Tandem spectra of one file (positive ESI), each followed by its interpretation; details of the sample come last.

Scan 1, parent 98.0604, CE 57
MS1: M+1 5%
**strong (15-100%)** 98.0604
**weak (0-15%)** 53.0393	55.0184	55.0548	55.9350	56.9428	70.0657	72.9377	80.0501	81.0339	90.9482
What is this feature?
The ion is C5H8NO+. RT 0.8 min.

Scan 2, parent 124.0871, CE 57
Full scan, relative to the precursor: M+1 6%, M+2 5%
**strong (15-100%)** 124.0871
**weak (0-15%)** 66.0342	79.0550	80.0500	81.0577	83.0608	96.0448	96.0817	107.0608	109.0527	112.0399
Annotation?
Best ion formula, uncertain: C6H10N3+. RT 0.5 min.

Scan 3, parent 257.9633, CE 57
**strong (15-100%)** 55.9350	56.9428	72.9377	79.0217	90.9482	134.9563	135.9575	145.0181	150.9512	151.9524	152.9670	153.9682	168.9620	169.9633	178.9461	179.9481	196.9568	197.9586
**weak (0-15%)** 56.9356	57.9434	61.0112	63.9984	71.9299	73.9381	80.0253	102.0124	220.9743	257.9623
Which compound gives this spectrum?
Reads as inorganic or metal-containing ion. RT 0.6 min.

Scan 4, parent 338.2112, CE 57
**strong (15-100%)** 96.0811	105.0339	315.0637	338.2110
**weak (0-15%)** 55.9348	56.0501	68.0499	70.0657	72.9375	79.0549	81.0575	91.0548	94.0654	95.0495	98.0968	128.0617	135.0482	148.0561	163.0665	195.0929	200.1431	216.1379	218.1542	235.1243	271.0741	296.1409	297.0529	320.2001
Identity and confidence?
[M+H]+ of C22H27NO2, probably lobeline, CN1C(CC(=O)c2ccccc2)CCCC1CC(O)c1ccccc1. Class: Organooxygen compounds. The spectrum may be mixed. RT 0.4 min.
Fragment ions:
- 56.0501: C3H6N+
- 68.0499: C4H6N+
- 70.0657: C4H8N+
- 79.0549: C6H7+ (*c1ccccc1)
- 91.0548: C7H7+ benzyl/tropylium
- 94.0654: C6H8N+
- 95.0495: C6H7O+
- 96.0811: C6H10N+
- 98.0968: C6H12N+
- 105.0339: C7H5O+ benzoyl
- 200.1431: C14H18N+
- 216.1379: C14H18NO+
- 218.1542: C14H20NO+
- 338.2110: precursor
Chance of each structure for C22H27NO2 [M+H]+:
- lobeline, CN1C(CC(=O)c2ccccc2)CCCC1CC(O)c1ccccc1 (75%)
- none of these (25%)

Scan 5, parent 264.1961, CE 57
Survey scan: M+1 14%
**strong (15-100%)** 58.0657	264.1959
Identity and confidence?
The ion is C16H26NO2+. This scan alone may not settle the call. RT 0.8 min.
Fragment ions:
- 58.0657: C3H8N+
- 264.1959: precursor
Chance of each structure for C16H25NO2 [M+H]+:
- Tramadol, COc1cccc(C2(O)CCCCC2CN(C)C)c1 (25%)
- none of these (75%)

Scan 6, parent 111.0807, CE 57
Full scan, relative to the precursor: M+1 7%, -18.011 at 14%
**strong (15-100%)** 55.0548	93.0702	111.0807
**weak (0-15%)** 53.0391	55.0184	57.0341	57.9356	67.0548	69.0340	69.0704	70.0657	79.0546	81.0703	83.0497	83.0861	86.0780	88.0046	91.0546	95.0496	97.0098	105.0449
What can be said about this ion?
Neutral losses: H2O to 93.0702, CO to 83.0861, CH2O to 81.0703, CH4O to 79.0546. Low-mass fragments fit 95.0496 C6H7O+, 93.0702 C7H9+, 83.0861 C6H11+, 83.0497 C5H7O+, 81.0703 C6H9+, 79.0546 C6H7+, 70.0657 C4H8N+, 69.0704 C5H9+, 69.0340 C4H5O+, 67.0548 C5H7+, 57.0341 C3H5O+, 55.0548 C4H7+, 55.0184 C3H3O+, 53.0391 C4H5+. Possible markers: 70.0657 (proline immonium). RT 0.4 min.

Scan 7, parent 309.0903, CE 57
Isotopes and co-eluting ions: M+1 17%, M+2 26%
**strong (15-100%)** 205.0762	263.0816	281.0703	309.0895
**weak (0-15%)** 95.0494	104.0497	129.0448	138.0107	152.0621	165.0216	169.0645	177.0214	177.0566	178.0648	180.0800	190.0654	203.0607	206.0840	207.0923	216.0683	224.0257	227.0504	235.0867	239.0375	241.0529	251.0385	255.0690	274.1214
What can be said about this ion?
Tentatively alprazolam, Cc1nnc2n1-c1ccc(Cl)cc1C(c1ccccc1)=NC2 (C17H13ClN4, [M+H]+). RT 0.5 min.
Fragment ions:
- 104.0497: C7H6N+
- 129.0448: C8H5N2+
- 138.0107: C7H5ClN+
- 165.0216: C8H6ClN2+
- 177.0214: C9H6ClN2+
- 178.0648: C13H8N+
- 190.0654: C14H8N+
- 205.0762: C14H9N2+
- 206.0840: C14H10N2+•
- 207.0923: C14H11N2+
- 239.0375: C14H8ClN2+ (loss of C3H6N2)
- 241.0529: C14H10ClN2+ (loss of C3H4N2)
- 251.0385: C15H8ClN2+ (loss of C2H6N2)
- 255.0690: C15H12ClN2+ (loss of C2H2N2)
- 274.1214: C17H14N4+•
- 309.0895: precursor
Chance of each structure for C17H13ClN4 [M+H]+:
- alprazolam, Cc1nnc2n1-c1ccc(Cl)cc1C(c1ccccc1)=NC2 (53%)
- Clc1ccc2c(c1)C(c1ccccc1)=NCC1=NN=CCN12 (10%)
- none of these (37%)

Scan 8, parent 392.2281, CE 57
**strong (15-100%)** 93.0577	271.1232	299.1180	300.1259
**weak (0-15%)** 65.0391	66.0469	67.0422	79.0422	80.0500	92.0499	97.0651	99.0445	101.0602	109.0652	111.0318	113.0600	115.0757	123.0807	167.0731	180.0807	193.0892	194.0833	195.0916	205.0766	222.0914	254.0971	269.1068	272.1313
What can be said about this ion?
The ion is C18H34NO8+. This scan alone may not settle the call. The spectrum may be mixed. RT 0.4 min.

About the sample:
Mass spectrometer: Thermo Q Exactive HF hybrid Orbitrap
Sample: run type: pooled QC; material: Media; sample source: bacterial growth media; chromatography: HILIC; ACQUITY UPLC BEH Amide (150 x 2.1mm,1.7um); factor: Pool
Dataset: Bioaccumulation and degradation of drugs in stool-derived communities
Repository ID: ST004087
